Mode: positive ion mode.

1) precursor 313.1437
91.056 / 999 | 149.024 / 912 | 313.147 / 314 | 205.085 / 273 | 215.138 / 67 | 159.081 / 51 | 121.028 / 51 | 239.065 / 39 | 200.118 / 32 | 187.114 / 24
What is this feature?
Tentatively Benzyl butyl phthalate, CCCCOC(=O)c1ccccc1C(=O)OCc1ccccc1 or a related isomer (C19H20O4, [M+H]+). Class: Benzene and substituted derivatives. Confidence 0.51. Observed at 65 s.
Structure candidates for C19H20O4 [M+H]+, most likely first: Benzyl butyl phthalate, CCCCOC(=O)c1ccccc1C(=O)OCc1ccccc1: 51%; not listed: 49%
Peak assignments: 91.056 C7H7+; 121.028 C7H5O2+; 149.024 C8H5O3+; 159.081 C11H11O+; 205.085 C12H13O3+; 313.147 C19H21O4+ (precursor)

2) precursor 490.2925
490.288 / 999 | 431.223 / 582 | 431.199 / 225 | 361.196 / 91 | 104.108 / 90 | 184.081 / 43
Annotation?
Losses from the precursor: C3H9N to 431.223. Low-mass fragments fit 104.108 C5H14NO+. Observed at 66 s.

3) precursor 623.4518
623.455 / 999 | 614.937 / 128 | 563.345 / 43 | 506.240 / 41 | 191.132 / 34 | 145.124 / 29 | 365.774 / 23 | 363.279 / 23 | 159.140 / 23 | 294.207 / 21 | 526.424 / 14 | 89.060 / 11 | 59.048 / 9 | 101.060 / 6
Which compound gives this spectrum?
Low-mass fragments fit 89.060 C4H9O2+, 59.048 C3H7O+. Observed at 66 s.

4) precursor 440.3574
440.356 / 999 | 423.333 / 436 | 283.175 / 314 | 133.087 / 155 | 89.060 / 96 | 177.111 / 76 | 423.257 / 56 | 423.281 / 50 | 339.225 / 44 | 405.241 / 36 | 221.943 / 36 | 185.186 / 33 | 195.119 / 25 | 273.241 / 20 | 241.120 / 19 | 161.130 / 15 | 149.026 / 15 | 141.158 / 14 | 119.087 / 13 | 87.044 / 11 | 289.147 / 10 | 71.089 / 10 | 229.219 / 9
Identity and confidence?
Tentatively CCCCCCCCCCOCCOCCOCCOCCOCCOCCO or a related isomer (C22H46O7, [M+NH4]+). Class: Organooxygen compounds. Confidence 0.58. Observed at 68 s.
Structure candidates for C22H46O7 [M+NH4]+, most likely first: CCCCCCCCCCOCCOCCOCCOCCOCCOCCO: 58%; CC(C)CCCCCCCOCCOCCOCCOCCOCCOCCO: 5%; CCCCCC(CCC)COCCOCCOCCOCCOCCOCCO: 3%; not listed: 34%
Peak assignments: 89.060 C4H9O2+; 133.087 C6H13O3+; 283.175 C12H27O7+; 423.333 C22H47O7+; 440.356 C22H50NO7+ (precursor)

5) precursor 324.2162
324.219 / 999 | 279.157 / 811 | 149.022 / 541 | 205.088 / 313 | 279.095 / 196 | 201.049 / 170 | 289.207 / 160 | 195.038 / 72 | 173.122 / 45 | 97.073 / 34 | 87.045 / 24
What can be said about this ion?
Composition C18H30NO4+; not identified further. A better scan would help confirm this. Observed at 71 s.

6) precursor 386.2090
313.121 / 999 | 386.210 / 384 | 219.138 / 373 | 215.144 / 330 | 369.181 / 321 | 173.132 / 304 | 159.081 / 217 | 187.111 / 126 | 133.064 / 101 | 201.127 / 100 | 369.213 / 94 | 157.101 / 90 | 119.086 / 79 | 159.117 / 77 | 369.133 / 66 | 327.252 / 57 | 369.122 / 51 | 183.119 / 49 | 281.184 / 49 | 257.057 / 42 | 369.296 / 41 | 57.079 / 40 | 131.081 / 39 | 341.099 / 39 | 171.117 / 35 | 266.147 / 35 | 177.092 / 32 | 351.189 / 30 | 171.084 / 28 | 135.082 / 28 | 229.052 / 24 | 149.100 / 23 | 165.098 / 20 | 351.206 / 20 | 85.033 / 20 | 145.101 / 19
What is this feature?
Low-mass fragments fit 159.117 C12H15+, 157.101 C12H13+, 119.086 C9H11+. Ranked ion formulas (unconfirmed): C21H28N3O4+, score 0.26. Observed at 71 s.

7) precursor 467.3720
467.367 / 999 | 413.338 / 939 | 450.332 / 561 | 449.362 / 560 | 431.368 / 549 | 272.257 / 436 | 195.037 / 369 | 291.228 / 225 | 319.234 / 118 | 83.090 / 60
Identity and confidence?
Ion formula probably C28H51O5+. A better scan would help confirm this. Observed at 72 s.

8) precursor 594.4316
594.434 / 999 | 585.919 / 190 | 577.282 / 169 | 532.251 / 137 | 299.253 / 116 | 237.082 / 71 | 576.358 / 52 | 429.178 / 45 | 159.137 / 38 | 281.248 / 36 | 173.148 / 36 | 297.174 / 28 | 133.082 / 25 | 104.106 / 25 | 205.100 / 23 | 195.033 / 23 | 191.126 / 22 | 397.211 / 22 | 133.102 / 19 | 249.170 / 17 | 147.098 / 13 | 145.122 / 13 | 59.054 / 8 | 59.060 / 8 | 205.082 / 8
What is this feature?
Low-mass fragments fit 133.102 C10H13+, 104.106 C5H14NO+. Observed at 72 s.

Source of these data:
Run type: pooled QC
Method: positive mode
Dataset: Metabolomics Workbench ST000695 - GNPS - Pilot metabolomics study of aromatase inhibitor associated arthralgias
